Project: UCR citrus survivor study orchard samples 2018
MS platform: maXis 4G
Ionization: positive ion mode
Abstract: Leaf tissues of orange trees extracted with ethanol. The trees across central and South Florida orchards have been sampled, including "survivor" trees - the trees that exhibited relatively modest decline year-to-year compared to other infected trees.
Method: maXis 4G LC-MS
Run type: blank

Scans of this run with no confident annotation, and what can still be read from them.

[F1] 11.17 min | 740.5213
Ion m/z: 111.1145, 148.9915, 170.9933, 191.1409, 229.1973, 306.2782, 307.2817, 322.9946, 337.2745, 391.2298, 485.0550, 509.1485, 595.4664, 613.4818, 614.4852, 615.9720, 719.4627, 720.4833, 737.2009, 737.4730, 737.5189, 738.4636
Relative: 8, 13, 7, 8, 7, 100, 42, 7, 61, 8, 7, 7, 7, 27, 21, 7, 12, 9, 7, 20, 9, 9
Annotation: Likely LNAPE 18:2/N-18:2, CCCCCC=CCC=CCCCCCCCC(=O)NCCOP(=O)(O)OCC(O)COC(=O)CCCCCCCC=CCC=CCCCCC or a close isomer (C41H74NO8P, [M+H]+). Class: Glycerophospholipids.
Peaks:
306.2782 C20H36NO+
337.2745 C21H37O3+
614.4852 C39H67O3P+•
Chance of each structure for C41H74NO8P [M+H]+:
LNAPE 18:2/N-18:2, CCCCCC=CCC=CCCCCCCCC(=O)NCCOP(=O)(O)OCC(O)COC(=O)CCCCCCCC=CCC=CCCCCC, p=21%
CCCCCC=CCC=CCCCCCCCC(=O)NCCOP(=O)(O)OCC(O)COC(=O)CCCCCCCC=CC=CCCCCCC, p=16%
other, p=63%

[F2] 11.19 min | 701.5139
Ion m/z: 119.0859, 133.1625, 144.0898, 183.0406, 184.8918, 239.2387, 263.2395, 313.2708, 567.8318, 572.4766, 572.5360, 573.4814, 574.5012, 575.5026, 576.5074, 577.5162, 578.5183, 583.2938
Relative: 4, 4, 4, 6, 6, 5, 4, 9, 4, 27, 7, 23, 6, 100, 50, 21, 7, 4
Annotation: Ion C39H74O8P+, likely [M+H]+ of C39H73O8P; structure open. Class: Glycerophospholipids.
Peaks:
119.0859 C9H11+
183.0406 C5H12O5P+
572.4766 C37H64O4+•
575.5026 C37H67O4+
577.5162 C37H69O4+
Chance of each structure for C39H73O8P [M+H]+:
1-palmitoyl-2-linoleoyl-glycero-3-phosphoethanol, CCCCCC=CCC=CCCCCCCCC(=O)OC(COC(=O)CCCCCCCCCCCCCCC)COP(=O)(O)OCC, p=21%
CCCCCC=CCC=CCCCCCCCC(=O)OCC(COP(=O)(O)OCC)OC(=O)CCCCCCCCCCCCCCC, p=12%
other, p=67%

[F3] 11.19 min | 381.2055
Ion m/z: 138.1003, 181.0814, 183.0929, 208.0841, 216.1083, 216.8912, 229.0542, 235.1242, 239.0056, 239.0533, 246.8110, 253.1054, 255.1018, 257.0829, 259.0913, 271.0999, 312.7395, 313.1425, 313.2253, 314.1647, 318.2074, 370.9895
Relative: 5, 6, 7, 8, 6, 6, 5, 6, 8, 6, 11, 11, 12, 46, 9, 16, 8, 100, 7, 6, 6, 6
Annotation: Ion formula probably C24H29O4+. This scan alone may not settle the call.
Peaks:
255.1018 C16H15O3+
313.1425 C19H21O4+ (C5H8 lost)

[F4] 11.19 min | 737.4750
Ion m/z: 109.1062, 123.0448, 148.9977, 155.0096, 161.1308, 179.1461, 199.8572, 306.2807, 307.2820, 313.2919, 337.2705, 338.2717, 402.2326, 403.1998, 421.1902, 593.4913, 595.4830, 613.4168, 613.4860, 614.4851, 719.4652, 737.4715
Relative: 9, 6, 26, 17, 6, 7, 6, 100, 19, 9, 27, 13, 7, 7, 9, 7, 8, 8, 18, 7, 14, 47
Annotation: Mass differences fit H2O to 719.4652. Small ions: 123.0448 C7H7O2+.

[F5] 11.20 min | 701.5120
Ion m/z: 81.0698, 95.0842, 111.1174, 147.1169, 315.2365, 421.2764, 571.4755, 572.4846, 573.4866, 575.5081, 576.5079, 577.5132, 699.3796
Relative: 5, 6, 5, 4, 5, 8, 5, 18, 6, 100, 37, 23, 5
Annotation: Composition C39H74O8P+; not identified further.

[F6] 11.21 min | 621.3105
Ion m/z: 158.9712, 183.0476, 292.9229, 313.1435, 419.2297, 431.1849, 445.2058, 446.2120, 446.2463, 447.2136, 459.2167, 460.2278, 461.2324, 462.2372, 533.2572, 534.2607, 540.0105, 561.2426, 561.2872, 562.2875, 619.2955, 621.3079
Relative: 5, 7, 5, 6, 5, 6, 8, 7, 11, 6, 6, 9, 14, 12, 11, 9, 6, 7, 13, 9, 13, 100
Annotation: Ion C37H41N4O5+, likely [M+H]+ of C37H40N4O5; structure open. This scan alone may not settle the call.
Peaks:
419.2297 C21H31N4O5+
445.2058 C31H27NO2+•
446.2120 C31H28NO2+
446.2463 C32H32NO+
447.2136 C26H29N3O4+•
460.2278 C32H30NO2+
462.2372 C27H32N3O4+
533.2572 C33H33N4O3+ (C4H8O2 lost)
534.2607 C35H36NO4+ (C2H5N3O lost)
561.2872 C35H37N4O3+ (C2H4O2 lost)
621.3079 C37H41N4O5+ precursor
Chance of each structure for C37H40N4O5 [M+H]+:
C=Cc1c(C)c2cc3nc(c4c5[nH]c(cc6nc(cc1[nH]2)C(C)=C6CC)c(C)c5C(=C)C4(O)C(=O)OC)C(CCC(=O)OCC)C3, p=21%
other, p=79%

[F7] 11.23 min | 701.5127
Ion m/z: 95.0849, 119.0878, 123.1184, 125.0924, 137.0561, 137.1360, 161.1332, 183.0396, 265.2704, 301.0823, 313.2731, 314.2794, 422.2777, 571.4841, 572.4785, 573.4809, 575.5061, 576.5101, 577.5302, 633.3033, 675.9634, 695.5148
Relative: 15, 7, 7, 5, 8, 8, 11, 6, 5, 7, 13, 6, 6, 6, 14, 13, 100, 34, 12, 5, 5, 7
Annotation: Ion C39H74O8P+, likely [M+H]+ of C39H73O8P; structure open. Class: Glycerophospholipids.
Peaks:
95.0849 C7H11+
161.1332 C12H17+
301.0823 C13H18O6P+
313.2731 C19H37O3+
571.4841 C34H68O4P+
572.4785 C37H64O4+•
575.5061 C37H67O4+
Chance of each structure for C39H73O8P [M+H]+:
1-palmitoyl-2-linoleoyl-glycero-3-phosphoethanol, CCCCCC=CCC=CCCCCCCCC(=O)OC(COC(=O)CCCCCCCCCCCCCCC)COP(=O)(O)OCC, p=19%
CCCCCC=CCC=CCCCCCCCC(=O)OCC(COP(=O)(O)OCC)OC(=O)CCCCCCCCCCCCCCC, p=8%
CCCCCCC=CCC=CCCCCCCCC(=O)OC(COC(=O)CCCCCCCCCCCCCC)COP(=O)(O)OCC, p=4%
CCCC=CCC=CCCCCCCCC(=O)OC(COC(=O)CCCCCCCCCCCCCCCCC)COP(=O)(O)OCC, p=4%
CCCCCC=CCC=CCCCCCCCC(=O)OC(COC(=O)C(C)CCCCCCCCCCCCC)COP(=O)(O)OCC, p=3%
other, p=62%

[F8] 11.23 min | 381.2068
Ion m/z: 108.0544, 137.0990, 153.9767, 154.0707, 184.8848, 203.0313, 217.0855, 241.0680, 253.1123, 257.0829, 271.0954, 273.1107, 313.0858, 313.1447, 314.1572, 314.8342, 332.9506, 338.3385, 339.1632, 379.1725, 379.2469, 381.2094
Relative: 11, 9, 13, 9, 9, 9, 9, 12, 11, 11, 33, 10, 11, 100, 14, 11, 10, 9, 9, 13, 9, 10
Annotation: Ion C24H29O4+, likely [M+H]+ of C24H28O4; structure open. Class: Coumarins and derivatives. This scan alone may not settle the call.
Peaks:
217.0855 C13H13O3+
271.0954 C16H15O4+
273.1107 C16H17O4+
313.1447 C19H21O4+ (C5H8 lost)
381.2094 C24H29O4+ precursor
Chance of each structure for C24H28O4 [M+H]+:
Ponfolin, C=CC(C)(C)Oc1c2c(c(C(C)(C)C=C)c3oc(=O)ccc13)OC(C)(C)C=C2, p=39%
Clausarin, C=CC(C)(C)c1cc2c(O)c3c(c(C(C)(C)C=C)c2oc1=O)OC(C)(C)C=C3, p=5%
other, p=56%

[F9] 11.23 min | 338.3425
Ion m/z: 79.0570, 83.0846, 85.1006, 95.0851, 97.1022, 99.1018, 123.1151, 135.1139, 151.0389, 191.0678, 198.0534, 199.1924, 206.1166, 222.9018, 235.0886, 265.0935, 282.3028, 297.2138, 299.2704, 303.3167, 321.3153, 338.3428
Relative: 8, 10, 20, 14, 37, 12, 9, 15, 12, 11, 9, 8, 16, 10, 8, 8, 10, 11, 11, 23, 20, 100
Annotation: Ion formula probably C22H44NO+.

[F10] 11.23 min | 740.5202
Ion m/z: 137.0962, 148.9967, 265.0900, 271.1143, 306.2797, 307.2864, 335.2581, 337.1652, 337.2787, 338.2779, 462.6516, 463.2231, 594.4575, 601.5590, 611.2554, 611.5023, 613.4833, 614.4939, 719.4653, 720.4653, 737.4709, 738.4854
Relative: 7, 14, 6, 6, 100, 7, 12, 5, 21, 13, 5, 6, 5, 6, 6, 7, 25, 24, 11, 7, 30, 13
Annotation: Likely LNAPE 18:2/N-18:2, CCCCCC=CCC=CCCCCCCCC(=O)NCCOP(=O)(O)OCC(O)COC(=O)CCCCCCCC=CCC=CCCCCC or a close isomer (C41H74NO8P, [M+H]+). Class: Glycerophospholipids.
Peaks:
137.0962 C9H13O+
306.2797 C20H36NO+
335.2581 C21H35O3+
613.4833 C39H65O5+
Chance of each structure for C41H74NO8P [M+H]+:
LNAPE 18:2/N-18:2, CCCCCC=CCC=CCCCCCCCC(=O)NCCOP(=O)(O)OCC(O)COC(=O)CCCCCCCC=CCC=CCCCCC, p=26%
CCCCCC=CCC=CCCCCCCCC(=O)NCCOP(=O)(O)OCC(O)COC(=O)CCCCCCCC=CC=CCCCCCC, p=18%
other, p=56%

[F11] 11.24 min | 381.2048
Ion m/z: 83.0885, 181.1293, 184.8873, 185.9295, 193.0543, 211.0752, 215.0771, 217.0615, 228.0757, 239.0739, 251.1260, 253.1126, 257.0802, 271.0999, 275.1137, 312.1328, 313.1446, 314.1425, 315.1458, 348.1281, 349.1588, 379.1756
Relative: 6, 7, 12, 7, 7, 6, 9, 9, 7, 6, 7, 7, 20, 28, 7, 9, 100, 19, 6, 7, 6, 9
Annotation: Ion C24H29O4+, likely [M+H]+ of C24H28O4; structure open. This scan alone may not settle the call.
Peaks:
211.0752 C14H11O2+
257.0802 C15H13O4+
313.1446 C19H21O4+ (C5H8 lost)
Chance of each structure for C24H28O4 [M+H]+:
Ponfolin, C=CC(C)(C)Oc1c2c(c(C(C)(C)C=C)c3oc(=O)ccc13)OC(C)(C)C=C2, p=34%
Clausarin, C=CC(C)(C)c1cc2c(O)c3c(c(C(C)(C)C=C)c2oc1=O)OC(C)(C)C=C3, p=4%
other, p=62%

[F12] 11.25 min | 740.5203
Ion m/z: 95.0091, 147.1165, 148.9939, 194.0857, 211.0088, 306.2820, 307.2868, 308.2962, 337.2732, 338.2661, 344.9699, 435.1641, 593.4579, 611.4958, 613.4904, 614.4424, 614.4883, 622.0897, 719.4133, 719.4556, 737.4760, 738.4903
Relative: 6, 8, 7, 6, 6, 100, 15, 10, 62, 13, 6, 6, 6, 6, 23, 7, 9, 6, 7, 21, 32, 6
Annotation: Ion formula probably C41H75NO8P+.

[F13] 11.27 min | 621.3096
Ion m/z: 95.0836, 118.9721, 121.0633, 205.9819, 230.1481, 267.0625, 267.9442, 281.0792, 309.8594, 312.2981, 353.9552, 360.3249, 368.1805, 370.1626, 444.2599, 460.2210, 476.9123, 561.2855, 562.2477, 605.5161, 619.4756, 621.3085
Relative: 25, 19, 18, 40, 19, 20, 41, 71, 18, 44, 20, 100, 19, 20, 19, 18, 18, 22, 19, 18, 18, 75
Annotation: Ion formula probably C37H41N4O5+. This scan alone may not settle the call.

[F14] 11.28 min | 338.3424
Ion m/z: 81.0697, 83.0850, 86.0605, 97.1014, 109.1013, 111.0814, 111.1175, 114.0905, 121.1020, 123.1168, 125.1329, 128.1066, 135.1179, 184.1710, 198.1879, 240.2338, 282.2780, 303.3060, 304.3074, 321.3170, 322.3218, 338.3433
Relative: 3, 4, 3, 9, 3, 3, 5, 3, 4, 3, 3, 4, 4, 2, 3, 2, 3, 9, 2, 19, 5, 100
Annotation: A weak lead: FA 22:1 amide, C22H43NO, [M+H]+.
Peaks:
81.0697 C6H9+
83.0850 C6H11+
86.0605 C4H8NO+
97.1014 C7H13+
109.1013 C8H13+
111.1175 C8H15+
114.0905 C6H12NO+
121.1020 C9H13+
123.1168 C9H15+
125.1329 C9H17+
128.1066 C7H14NO+
282.2780 C18H36NO+ (C4H8 lost)
303.3060 C22H39+ (H2O + NH3 lost)
338.3433 C22H44NO+ precursor

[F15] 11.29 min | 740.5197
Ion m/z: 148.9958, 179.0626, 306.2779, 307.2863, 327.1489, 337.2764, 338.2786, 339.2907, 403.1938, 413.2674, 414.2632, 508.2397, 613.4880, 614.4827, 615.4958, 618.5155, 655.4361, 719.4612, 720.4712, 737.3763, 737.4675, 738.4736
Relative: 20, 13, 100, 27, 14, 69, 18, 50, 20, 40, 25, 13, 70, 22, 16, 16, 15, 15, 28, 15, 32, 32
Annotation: Tentatively LNAPE 18:2/N-18:2, CCCCCC=CCC=CCCCCCCCC(=O)NCCOP(=O)(O)OCC(O)COC(=O)CCCCCCCC=CCC=CCCCCC or a related isomer (C41H74NO8P, [M+H]+). This scan alone may not settle the call.
Peaks:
306.2779 C20H36NO+
337.2764 C24H35N+•
339.2907 C21H39O3+
413.2674 C19H42O7P+
414.2632 C18H41NO7P+
614.4827 C39H67O3P+•
615.4958 C39H67O5+
618.5155 C39H71O3P+•
Chance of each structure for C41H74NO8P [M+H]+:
LNAPE 18:2/N-18:2, CCCCCC=CCC=CCCCCCCCC(=O)NCCOP(=O)(O)OCC(O)COC(=O)CCCCCCCC=CCC=CCCCCC, p=16%
CCCCCC=CCC=CCCCCCCCC(=O)NCCOP(=O)(O)OCC(O)COC(=O)CCCCCCCC=CC=CCCCCCC, p=11%
other, p=73%

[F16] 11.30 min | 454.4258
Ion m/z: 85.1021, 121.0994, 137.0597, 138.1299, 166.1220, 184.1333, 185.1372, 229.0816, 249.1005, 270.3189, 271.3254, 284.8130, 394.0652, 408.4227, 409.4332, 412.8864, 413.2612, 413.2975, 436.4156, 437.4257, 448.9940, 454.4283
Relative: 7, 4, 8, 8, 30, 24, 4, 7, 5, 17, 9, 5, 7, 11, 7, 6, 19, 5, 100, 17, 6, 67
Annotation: Mass differences fit H2O to 436.4156. Candidate ion formulas, none certain: C28H56NO3+ (score 0.94, explains 34%). If right, neutral C28H55NO3, [M+H]+. Assuming C28H56NO3+: main product ions: 436.4156 C28H54NO2+, 184.1333 C10H18NO2+, 166.1220 C10H16NO+, 137.0597 C8H9O2+.

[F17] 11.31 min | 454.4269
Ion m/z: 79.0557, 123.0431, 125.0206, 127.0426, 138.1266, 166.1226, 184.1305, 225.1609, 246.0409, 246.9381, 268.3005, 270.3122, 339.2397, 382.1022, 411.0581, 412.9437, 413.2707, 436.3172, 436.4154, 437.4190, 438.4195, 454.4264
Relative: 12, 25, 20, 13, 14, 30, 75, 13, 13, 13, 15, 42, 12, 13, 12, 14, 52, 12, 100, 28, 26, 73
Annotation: Ion formula probably C28H56NO3+. Much of the strong signal is not assigned to this ion.

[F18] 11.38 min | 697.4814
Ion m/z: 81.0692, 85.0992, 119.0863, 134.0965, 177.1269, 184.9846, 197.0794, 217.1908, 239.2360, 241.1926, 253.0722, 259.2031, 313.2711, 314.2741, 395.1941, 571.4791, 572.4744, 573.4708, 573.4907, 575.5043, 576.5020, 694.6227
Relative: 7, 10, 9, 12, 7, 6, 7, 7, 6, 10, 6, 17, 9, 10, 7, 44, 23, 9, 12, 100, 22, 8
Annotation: Small ions: 134.0965 C9H12N+, 119.0863 C9H11+, 81.0692 C6H9+.

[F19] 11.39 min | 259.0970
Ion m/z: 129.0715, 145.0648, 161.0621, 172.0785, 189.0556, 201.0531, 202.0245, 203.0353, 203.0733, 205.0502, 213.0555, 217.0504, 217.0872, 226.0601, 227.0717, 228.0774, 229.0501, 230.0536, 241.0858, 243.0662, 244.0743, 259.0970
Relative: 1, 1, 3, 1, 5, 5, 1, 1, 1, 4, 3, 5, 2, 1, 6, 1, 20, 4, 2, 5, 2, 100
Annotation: Tentatively Xanthoxyletin, COc1c2c(cc3oc(=O)ccc13)OC(C)(C)C=C2 or a related isomer (C15H14O4, [M+H]+). This scan alone may not settle the call.
Peaks:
145.0648 C10H9O+
205.0502 C11H9O4+ (C4H6 lost)
213.0555 C13H9O3+ (C2H6O lost)
217.0504 C12H9O4+ (C3H6 lost)
229.0501 C13H9O4+ (C2H6 lost)
241.0858 C15H13O3+ (H2O lost)
243.0662 C14H11O4+ (CH4 lost)
259.0970 C15H15O4+ precursor
Chance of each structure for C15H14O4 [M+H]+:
4-methoxy-8,8-dimethylpyrano[2,3-f]chromen-2-one, COc1cc(=O)oc2c3c(ccc12)OC(C)(C)C=C3, p=13%
Alloxanthoxyletin, COc1cc2oc(=O)ccc2c2c1C=CC(C)(C)O2, p=10%
Xanthoxyletin, COc1c2c(cc3oc(=O)ccc13)OC(C)(C)C=C2, p=9%
5-Methoxyseselin, COc1cc2c(c3oc(=O)ccc13)C=CC(C)(C)O2, p=8%
5-methoxy-2,2-dimethylpyrano[3,2-h]chromen-9-one, COc1cc2ccc(=O)oc2c2c1C=CC(C)(C)O2, p=4%
other, p=56%

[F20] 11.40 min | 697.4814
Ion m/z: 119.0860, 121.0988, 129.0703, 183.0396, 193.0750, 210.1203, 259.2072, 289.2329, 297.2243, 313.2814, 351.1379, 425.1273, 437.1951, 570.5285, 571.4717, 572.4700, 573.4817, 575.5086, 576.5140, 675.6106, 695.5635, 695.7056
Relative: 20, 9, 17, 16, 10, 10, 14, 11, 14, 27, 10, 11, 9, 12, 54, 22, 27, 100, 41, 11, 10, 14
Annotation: Small ions: 129.0703 C10H9+, 119.0860 C9H11+.

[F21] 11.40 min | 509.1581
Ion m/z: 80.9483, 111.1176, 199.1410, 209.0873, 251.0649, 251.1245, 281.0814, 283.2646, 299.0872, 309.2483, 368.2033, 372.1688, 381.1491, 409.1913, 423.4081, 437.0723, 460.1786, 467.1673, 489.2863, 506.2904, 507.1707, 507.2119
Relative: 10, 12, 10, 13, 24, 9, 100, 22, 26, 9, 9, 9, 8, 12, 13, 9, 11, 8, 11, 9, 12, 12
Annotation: Small ions: 111.1176 C8H15+.

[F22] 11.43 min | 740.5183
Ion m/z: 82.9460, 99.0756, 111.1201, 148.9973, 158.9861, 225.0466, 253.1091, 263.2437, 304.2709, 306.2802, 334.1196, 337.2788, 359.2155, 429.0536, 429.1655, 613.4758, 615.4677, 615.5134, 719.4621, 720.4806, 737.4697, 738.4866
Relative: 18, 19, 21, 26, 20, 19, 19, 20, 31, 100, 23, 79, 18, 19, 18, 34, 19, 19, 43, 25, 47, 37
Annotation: Ion formula probably C41H75NO8P+. This scan alone may not settle the call.
